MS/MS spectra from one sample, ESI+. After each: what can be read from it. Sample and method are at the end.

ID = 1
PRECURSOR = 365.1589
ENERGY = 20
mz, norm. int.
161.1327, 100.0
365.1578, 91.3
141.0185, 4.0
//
Fragments with one fitting formula: 161.1327 C12H17+. Candidate ion formulas, none certain: C19H25O7+ (81% of fragment height).

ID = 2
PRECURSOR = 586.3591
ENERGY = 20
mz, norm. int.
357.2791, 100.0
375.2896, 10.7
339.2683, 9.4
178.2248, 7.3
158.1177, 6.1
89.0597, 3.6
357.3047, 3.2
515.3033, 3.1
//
[M+NH4]+ of C30H48O10; probably CC(CCC(=O)O)C1CCC2C3C(O)CC4CC(OC5OC(C(=O)O)C(O)C(O)C5O)CCC4(C)C3CCC12C or a near isomer. This scan alone may not settle the call.
Ranked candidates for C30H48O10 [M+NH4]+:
CC(CCC(=O)O)C1CCC2C3C(O)CC4CC(OC5OC(C(=O)O)C(O)C(O)C5O)CCC4(C)C3CCC12C: 0.11
chenodeoxycholoyl-24-O-(beta-glucuronate), CC(CCC(=O)OC1OC(C(=O)O)C(O)C(O)C1O)C1CCC2C3C(O)CC4CC(O)CCC4(C)C3CCC12C: 0.10
deoxycholic acid 3-glucuronide, CC(CCC(=O)O)C1CCC2C3CCC4CC(OC5OC(C(=O)O)C(O)C(O)C5O)CCC4(C)C3CC(O)C12C: 0.05
hyodeoxycholate 6-O-(beta-glucuronate), CC(CCC(=O)O)C1CCC2C3CC(OC4OC(C(=O)O)C(O)C(O)C4O)C4CC(O)CCC4(C)C3CCC12C: 0.04
none of these: 0.70
Fragment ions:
158.1177: C8H16NO2+
357.2791: C24H37O2+
375.2896: C24H39O3+

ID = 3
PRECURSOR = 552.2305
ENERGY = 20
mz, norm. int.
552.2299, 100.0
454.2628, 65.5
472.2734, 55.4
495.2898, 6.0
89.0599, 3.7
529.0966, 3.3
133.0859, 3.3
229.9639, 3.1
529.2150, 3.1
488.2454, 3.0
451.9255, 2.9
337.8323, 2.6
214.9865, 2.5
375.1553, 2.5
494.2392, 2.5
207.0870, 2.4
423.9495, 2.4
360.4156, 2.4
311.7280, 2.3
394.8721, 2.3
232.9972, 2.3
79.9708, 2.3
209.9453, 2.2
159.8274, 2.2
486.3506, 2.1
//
Losses from the precursor: SO3 to 472.2734. Fragments with one fitting formula: 133.0859 C6H13O3+, 89.0599 C4H9O2+.

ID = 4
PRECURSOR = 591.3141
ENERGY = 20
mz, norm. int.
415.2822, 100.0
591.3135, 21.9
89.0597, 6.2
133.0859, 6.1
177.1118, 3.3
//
Tentatively deoxycholoyl-24-O-(beta-glucuronate), CC(CCC(=O)OC1OC(C(=O)O)C(O)C(O)C1O)C1CCC2C3CCC4CC(O)CCC4(C)C3CC(O)C12C or a related isomer (C30H48O10, [M+Na]+). Class: Steroids and steroid derivatives. This scan alone may not settle the call.
Ranked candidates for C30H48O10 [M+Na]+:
deoxycholoyl-24-O-(beta-glucuronate), CC(CCC(=O)OC1OC(C(=O)O)C(O)C(O)C1O)C1CCC2C3CCC4CC(O)CCC4(C)C3CC(O)C12C: 0.14
chenodeoxycholoyl-24-O-(beta-glucuronate), CC(CCC(=O)OC1OC(C(=O)O)C(O)C(O)C1O)C1CCC2C3C(O)CC4CC(O)CCC4(C)C3CCC12C: 0.12
hyodeoxycholate 6-O-(beta-glucuronate), CC(CCC(=O)O)C1CCC2C3CC(OC4OC(C(=O)O)C(O)C(O)C4O)C4CC(O)CCC4(C)C3CCC12C: 0.05
deoxycholic acid 3-glucuronide, CC(CCC(=O)O)C1CCC2C3CCC4CC(OC5OC(C(=O)O)C(O)C(O)C5O)CCC4(C)C3CC(O)C12C: 0.05
none of these: 0.64
Fragment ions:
89.0597: C4H9O2+
133.0859: C6H13O3+
415.2822: C24H40NaO4+
591.3135: precursor

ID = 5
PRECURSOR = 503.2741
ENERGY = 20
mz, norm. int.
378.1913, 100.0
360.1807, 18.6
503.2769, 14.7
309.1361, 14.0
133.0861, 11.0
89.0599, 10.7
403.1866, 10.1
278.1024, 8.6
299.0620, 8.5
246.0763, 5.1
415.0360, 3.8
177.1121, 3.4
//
Fragments with one fitting formula: 133.0861 C6H13O3+, 89.0599 C4H9O2+.

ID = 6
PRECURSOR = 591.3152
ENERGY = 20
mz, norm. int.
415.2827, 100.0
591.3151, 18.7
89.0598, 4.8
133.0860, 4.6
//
Tentatively deoxycholoyl-24-O-(beta-glucuronate), CC(CCC(=O)OC1OC(C(=O)O)C(O)C(O)C1O)C1CCC2C3CCC4CC(O)CCC4(C)C3CC(O)C12C or a related isomer (C30H48O10, [M+Na]+). This scan alone may not settle the call.
Ranked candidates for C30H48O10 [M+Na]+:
deoxycholoyl-24-O-(beta-glucuronate), CC(CCC(=O)OC1OC(C(=O)O)C(O)C(O)C1O)C1CCC2C3CCC4CC(O)CCC4(C)C3CC(O)C12C: 0.14
chenodeoxycholoyl-24-O-(beta-glucuronate), CC(CCC(=O)OC1OC(C(=O)O)C(O)C(O)C1O)C1CCC2C3C(O)CC4CC(O)CCC4(C)C3CCC12C: 0.12
hyodeoxycholate 6-O-(beta-glucuronate), CC(CCC(=O)O)C1CCC2C3CC(OC4OC(C(=O)O)C(O)C(O)C4O)C4CC(O)CCC4(C)C3CCC12C: 0.05
deoxycholic acid 3-glucuronide, CC(CCC(=O)O)C1CCC2C3CCC4CC(OC5OC(C(=O)O)C(O)C(O)C5O)CCC4(C)C3CC(O)C12C: 0.05
none of these: 0.64
Fragment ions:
89.0598: C4H9O2+
133.0860: C6H13O3+
415.2827: C24H40NaO4+
591.3151: precursor

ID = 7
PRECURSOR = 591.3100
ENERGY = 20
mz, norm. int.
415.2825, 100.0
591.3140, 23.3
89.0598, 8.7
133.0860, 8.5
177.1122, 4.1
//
Fragments with one fitting formula: 133.0860 C6H13O3+, 89.0598 C4H9O2+.

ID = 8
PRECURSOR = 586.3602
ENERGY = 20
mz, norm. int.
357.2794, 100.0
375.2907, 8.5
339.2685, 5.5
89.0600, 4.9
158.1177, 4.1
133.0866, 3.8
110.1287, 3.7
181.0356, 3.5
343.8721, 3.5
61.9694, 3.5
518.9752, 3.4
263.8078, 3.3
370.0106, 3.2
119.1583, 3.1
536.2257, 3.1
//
[M+NH4]+ of C30H48O10; probably CC(CCC(=O)O)C1CCC2C3C(O)CC4CC(OC5OC(C(=O)O)C(O)C(O)C5O)CCC4(C)C3CCC12C or a near isomer. This scan alone may not settle the call.
Ranked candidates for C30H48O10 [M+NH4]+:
CC(CCC(=O)O)C1CCC2C3C(O)CC4CC(OC5OC(C(=O)O)C(O)C(O)C5O)CCC4(C)C3CCC12C: 0.11
chenodeoxycholoyl-24-O-(beta-glucuronate), CC(CCC(=O)OC1OC(C(=O)O)C(O)C(O)C1O)C1CCC2C3C(O)CC4CC(O)CCC4(C)C3CCC12C: 0.10
deoxycholic acid 3-glucuronide, CC(CCC(=O)O)C1CCC2C3CCC4CC(OC5OC(C(=O)O)C(O)C(O)C5O)CCC4(C)C3CC(O)C12C: 0.05
hyodeoxycholate 6-O-(beta-glucuronate), CC(CCC(=O)O)C1CCC2C3CC(OC4OC(C(=O)O)C(O)C(O)C4O)C4CC(O)CCC4(C)C3CCC12C: 0.04
none of these: 0.70
Fragment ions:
89.0600: C4H9O2+
158.1177: C8H16NO2+
357.2794: C24H37O2+
375.2907: C24H39O3+

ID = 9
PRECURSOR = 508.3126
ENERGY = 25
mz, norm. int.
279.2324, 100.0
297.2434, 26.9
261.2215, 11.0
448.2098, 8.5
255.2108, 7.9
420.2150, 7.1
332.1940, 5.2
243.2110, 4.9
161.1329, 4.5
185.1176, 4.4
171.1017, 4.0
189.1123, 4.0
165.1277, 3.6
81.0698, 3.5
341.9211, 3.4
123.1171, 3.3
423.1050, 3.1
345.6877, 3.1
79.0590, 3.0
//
Likely formula C24H42O10 ([M+NH4]+, ion C24H46NO10+).
Ranked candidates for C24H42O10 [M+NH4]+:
12-Hydroxy-13-O-glucuronoside-octadec-9Z-enoate, CCCCCC(O)C(CC=CCCCCCCCC(=O)O)OC1OC(C(=O)O)C(O)C(O)C1O: 0.13
9-Hydroxy-10-O-glucuronoside-12Z-octadecenoate, CCCCCC=CCC(OC1OC(C(=O)O)C(O)C(O)C1O)C(O)CCCCCCCC(=O)O: 0.13
12-O-Glucuronoside-13-hydroxyoctadec-9Z-enoate, CCCCCC(OC1OC(C(=O)O)C(O)C(O)C1O)C(O)CC=CCCCCCCCC(=O)O: 0.08
10-Hydroxy-octadec-12Z-enoate-9-glucuronide, CCCCCC=CCC(O)C(CCCCCCCC(=O)O)OC1OC(C(=O)O)C(O)C(O)C1O: 0.05
CCCCCC=CCCCC(O)C(CCCCCC(=O)O)OC1OC(C(=O)O)C(O)C(O)C1O: 0.03
none of these: 0.58
Fragment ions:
161.1329: C12H17+
171.1017: C9H15O3+
185.1176: C10H17O3+
243.2110: C18H27+
255.2108: C19H27+
261.2215: C18H29O+
279.2324: C18H31O2+
297.2434: C18H33O3+

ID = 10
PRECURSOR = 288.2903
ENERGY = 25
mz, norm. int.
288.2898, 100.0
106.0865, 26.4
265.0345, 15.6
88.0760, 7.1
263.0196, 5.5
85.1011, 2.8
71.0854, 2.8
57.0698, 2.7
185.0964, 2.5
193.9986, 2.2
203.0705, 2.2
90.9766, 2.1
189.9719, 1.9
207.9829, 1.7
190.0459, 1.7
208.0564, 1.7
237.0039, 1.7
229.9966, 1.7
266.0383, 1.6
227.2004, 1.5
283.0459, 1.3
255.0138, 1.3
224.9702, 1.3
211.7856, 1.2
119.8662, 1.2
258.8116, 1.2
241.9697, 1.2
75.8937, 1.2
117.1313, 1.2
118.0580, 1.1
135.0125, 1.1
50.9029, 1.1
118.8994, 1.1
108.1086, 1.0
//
Best ion formula, uncertain: C17H38NO2+.
Ranked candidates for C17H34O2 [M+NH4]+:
Methyl hexadecanoate, CCCCCCCCCCCCCCCC(=O)OC: 0.30
FA 17:0, CCCCCCCCCCCCCCCCC(=O)O: 0.16
none of these: 0.54
Fragment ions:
57.0698: C4H9+
71.0854: C5H11+
85.1011: C6H13+
88.0760: C4H10NO+
106.0865: C4H12NO2+
288.2898: precursor

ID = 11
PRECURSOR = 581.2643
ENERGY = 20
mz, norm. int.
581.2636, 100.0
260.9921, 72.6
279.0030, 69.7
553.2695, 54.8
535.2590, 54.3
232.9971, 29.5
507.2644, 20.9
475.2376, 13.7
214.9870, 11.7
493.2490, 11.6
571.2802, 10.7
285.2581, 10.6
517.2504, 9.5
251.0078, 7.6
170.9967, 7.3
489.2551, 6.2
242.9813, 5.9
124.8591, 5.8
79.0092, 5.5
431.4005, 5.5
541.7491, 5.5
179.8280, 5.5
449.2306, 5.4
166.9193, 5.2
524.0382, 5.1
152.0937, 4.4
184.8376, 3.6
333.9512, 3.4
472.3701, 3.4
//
Losses from the precursor: CO to 553.2695, CH2O2 to 535.2590, C2H2O3 to 507.2644. Fragments with one fitting formula: 152.0937 C6H10N5+.

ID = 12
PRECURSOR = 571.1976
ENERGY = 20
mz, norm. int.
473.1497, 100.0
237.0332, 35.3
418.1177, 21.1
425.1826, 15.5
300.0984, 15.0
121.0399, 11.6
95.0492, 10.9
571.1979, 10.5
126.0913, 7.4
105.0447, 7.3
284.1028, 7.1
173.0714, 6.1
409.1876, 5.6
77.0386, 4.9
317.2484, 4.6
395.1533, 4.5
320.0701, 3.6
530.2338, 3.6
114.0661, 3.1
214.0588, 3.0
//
Fragments with one fitting formula: 126.0913 C7H12NO+, 105.0447 C6H5N2+, 95.0492 C6H7O+. Candidate ion formulas, none certain: C26H31N6O7S+ (91% of fragment height).

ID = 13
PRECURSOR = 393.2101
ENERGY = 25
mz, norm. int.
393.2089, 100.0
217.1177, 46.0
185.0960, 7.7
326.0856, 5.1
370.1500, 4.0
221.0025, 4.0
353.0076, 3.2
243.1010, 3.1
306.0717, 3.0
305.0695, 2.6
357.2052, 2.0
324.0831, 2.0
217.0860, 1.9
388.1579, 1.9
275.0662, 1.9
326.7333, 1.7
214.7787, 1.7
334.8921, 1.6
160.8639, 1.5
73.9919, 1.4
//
Best ion formula, uncertain: C16H34NaO9+. This ion alone may not settle the call.

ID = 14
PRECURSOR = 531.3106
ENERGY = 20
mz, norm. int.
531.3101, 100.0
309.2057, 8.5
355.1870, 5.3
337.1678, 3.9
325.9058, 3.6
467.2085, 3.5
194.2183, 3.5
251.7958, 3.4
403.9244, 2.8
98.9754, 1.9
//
Candidate ion formulas, none certain: C26H47N2O7S+ (41% of fragment height).

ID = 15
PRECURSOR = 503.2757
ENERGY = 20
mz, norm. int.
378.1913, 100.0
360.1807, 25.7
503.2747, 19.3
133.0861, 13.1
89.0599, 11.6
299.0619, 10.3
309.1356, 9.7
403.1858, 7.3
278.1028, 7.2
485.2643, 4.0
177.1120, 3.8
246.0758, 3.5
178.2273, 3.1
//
Candidate ion formulas, none certain: C27H39N2O7+ (64% of fragment height). If right, neutral C27H38N2O7, [M+H]+. Under C27H39N2O7+: main product ions: 485.2643 C27H37N2O6+, 378.1913 C20H28NO6+, 360.1807 C20H26NO5+, 278.1028 C14H16NO5+.

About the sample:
Species named by the depositors: Homo sapiens
Study: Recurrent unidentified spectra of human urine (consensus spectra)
